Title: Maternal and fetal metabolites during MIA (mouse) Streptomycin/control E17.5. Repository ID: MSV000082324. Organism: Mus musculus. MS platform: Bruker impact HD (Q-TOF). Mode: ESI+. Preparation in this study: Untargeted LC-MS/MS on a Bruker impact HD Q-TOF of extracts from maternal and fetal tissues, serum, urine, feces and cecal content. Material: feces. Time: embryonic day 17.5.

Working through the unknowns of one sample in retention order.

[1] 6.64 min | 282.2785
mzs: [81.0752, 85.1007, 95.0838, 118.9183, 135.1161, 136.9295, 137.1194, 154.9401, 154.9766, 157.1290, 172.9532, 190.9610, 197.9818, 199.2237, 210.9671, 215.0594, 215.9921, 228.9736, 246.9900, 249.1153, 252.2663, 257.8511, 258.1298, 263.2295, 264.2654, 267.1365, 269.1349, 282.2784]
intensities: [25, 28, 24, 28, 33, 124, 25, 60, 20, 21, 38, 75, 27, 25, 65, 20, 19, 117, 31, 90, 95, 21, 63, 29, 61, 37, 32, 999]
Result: Best ion formula, uncertain: C18H36NO+.

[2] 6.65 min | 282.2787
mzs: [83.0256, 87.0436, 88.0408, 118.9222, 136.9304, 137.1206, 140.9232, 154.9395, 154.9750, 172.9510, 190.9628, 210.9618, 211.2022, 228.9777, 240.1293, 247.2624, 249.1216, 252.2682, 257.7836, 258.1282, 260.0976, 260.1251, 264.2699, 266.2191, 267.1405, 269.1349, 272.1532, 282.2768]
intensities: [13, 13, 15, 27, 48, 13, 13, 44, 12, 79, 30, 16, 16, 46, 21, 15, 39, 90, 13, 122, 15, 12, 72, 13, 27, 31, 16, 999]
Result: Best ion formula, uncertain: C18H36NO+.

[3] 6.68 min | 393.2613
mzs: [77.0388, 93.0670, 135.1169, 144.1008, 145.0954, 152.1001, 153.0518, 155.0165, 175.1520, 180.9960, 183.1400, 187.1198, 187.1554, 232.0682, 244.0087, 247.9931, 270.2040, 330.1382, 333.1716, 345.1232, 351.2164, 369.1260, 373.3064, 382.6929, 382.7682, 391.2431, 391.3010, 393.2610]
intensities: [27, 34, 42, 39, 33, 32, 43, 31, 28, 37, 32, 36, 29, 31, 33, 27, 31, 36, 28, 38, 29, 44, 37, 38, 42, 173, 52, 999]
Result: Best ion formula, uncertain: C23H37O5+. This scan alone may not settle the call.

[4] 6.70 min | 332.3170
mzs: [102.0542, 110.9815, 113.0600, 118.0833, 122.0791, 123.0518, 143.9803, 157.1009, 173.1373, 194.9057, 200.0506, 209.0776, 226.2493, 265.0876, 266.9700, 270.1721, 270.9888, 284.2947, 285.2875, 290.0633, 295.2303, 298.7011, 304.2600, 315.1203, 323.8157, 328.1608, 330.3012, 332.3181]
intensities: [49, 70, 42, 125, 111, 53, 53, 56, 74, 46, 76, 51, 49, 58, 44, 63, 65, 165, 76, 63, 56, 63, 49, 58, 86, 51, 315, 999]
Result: Small ions: 113.0600 C6H9O2+, 102.0542 C4H8NO2+.

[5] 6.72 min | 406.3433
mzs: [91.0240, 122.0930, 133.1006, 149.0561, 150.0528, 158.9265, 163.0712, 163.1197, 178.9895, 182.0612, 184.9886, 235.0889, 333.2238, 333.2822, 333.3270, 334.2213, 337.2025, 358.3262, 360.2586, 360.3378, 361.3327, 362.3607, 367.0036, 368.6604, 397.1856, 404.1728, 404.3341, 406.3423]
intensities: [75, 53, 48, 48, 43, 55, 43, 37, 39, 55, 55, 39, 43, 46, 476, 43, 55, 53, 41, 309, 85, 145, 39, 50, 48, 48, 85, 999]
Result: Precursor loses CH2O2 to 360.3378. Small ions: 133.1006 C10H13+.

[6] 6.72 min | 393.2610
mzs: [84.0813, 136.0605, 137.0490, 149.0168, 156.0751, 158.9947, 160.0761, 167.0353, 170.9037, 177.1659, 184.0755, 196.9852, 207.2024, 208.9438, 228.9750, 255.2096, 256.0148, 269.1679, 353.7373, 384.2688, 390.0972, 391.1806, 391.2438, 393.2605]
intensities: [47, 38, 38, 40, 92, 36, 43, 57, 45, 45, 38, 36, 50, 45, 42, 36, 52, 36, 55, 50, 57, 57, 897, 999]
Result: Best ion formula, uncertain: C23H37O5+. This scan alone may not settle the call.

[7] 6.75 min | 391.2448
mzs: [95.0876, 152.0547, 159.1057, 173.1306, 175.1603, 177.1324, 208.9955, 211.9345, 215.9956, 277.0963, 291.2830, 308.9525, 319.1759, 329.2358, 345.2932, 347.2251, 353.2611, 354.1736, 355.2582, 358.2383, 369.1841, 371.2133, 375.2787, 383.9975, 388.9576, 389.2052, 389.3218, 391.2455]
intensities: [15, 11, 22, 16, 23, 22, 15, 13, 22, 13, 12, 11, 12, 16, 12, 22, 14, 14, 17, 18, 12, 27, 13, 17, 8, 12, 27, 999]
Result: Best ion formula, uncertain: C21H36NaO5+. Another ion of the same compound would help confirm this.

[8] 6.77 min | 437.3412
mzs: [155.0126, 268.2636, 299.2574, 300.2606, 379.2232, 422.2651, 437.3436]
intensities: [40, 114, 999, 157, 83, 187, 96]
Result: Composition C30H45O2+; not identified further. This scan alone may not settle the call. Much of the strong signal is not assigned to this ion.

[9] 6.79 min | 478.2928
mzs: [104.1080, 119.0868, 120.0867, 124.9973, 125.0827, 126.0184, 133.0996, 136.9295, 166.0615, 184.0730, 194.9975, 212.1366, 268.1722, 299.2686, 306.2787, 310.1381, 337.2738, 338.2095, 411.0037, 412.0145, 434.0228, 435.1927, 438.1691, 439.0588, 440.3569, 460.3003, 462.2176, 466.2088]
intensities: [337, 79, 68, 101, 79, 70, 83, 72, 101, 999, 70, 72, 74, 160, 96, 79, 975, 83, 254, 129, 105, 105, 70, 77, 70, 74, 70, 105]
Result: Best ion formula, uncertain: C23H45NO7P+. (p = 0.84).
Annotated peaks: 126.0184: C5H4NO3+; 166.0615: C5H13NO3P+; 184.0730: C5H15NO4P+; 306.2787: C20H36NO+; 337.2738: C21H37O3+; 338.2095: C15H33NO5P+

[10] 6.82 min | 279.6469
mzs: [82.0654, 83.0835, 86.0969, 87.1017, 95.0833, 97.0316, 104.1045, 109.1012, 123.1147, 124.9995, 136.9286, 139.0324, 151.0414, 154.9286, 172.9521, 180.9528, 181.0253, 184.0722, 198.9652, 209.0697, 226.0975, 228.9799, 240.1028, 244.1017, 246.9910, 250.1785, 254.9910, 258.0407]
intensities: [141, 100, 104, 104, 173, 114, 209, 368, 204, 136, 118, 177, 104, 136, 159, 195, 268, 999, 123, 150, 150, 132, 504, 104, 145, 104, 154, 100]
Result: Unassigned.

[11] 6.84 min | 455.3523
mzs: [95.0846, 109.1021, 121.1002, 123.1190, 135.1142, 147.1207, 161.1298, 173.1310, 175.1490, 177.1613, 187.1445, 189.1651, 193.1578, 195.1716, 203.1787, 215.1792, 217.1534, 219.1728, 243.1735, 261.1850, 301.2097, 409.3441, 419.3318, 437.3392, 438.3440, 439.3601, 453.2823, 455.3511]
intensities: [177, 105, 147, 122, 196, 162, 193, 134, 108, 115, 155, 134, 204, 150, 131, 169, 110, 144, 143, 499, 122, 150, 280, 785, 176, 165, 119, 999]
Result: C30H47O3+; most likely C30H46O3 as [M+H]+. No structure assigned. (p = 0.73).
Annotated peaks: 95.0846: C7H11+; 121.1002: C9H13+; 193.1578: C13H21O+; 203.1787: C15H23+; 215.1792: C16H23+; 219.1728: C15H23O+; 243.1735: C17H23O+; 261.1850: C17H25O2+; 409.3441: C29H45O+ loss of CH2O2; 419.3318: C30H43O+ loss of 2 H2O; 437.3392: C30H45O2+ loss of H2O; 455.3511: precursor

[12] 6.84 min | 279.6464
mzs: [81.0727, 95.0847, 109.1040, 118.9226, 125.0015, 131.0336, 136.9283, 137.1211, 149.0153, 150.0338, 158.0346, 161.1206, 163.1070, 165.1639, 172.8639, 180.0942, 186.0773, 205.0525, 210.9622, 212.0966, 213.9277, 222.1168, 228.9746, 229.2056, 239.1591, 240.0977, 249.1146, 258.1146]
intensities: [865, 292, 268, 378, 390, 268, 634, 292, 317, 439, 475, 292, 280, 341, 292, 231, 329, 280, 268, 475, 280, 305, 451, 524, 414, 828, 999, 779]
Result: Unassigned.

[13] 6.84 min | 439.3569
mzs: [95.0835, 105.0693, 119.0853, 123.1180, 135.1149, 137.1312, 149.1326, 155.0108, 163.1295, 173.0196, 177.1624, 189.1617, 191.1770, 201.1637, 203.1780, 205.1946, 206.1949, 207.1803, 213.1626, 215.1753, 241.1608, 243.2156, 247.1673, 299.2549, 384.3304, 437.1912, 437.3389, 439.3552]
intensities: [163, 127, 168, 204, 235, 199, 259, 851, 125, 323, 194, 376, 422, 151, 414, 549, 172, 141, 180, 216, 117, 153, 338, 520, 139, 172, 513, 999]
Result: Composition C30H47O2+; not identified further.

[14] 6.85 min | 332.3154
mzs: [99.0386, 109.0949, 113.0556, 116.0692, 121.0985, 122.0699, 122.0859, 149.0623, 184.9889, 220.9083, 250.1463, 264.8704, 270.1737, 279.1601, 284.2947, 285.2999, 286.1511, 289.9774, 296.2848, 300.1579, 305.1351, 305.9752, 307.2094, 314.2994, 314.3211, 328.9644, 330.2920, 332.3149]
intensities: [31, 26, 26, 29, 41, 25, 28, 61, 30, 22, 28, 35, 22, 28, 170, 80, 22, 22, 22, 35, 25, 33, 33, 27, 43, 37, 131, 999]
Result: Composition C19H42NO3+; not identified further.

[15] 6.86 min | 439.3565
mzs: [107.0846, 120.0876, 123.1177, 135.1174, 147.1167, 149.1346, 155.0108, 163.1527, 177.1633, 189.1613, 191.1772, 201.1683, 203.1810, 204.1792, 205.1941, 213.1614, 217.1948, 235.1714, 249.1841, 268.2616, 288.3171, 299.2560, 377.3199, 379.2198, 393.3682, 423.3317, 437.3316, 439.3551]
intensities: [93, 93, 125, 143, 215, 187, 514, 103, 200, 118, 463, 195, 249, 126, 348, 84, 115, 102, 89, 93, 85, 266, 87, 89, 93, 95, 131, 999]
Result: Composition C30H47O2+; not identified further.

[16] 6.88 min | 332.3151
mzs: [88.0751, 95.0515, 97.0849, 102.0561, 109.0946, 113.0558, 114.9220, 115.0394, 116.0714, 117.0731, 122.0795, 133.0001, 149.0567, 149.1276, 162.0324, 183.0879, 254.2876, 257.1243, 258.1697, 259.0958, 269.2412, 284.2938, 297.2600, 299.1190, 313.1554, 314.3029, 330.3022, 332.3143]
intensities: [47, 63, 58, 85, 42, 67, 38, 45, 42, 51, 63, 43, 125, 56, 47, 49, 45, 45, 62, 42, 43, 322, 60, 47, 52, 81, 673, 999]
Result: Best ion formula, uncertain: C19H42NO3+.

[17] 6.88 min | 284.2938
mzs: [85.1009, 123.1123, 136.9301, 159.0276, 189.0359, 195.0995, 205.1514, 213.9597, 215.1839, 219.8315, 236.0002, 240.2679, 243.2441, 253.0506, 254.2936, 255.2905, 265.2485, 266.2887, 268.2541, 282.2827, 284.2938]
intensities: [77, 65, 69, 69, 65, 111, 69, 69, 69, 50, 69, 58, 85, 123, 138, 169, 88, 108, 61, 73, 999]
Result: Composition C18H38NO+; not identified further.

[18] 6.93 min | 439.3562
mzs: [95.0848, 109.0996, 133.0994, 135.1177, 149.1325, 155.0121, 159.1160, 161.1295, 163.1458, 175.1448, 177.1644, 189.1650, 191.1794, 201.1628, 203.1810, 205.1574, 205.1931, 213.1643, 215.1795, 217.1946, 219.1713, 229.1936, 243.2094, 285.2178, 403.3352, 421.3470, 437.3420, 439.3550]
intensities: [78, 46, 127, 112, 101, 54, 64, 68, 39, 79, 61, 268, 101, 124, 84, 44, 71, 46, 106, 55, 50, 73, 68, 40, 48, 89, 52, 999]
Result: Composition C30H47O2+; not identified further.

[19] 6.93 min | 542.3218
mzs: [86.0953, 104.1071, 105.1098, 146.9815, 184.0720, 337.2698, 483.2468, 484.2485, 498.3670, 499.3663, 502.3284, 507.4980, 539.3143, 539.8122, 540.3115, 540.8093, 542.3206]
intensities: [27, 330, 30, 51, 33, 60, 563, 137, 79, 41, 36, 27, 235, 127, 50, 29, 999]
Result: C26H50NNaO7P+; most likely C26H50NO7P as [M+Na]+. No structure assigned. (p = 0.92).
Annotated peaks: 86.0953: C5H12N+; 104.1071: C5H14NO+; 146.9815: C2H5NaO4P+; 337.2698: C19H38NaO3+; 483.2468: C23H41NaO7P+ loss of C3H9N; 502.3284: C26H49NO6P+ loss of HNaO; 542.3206: precursor
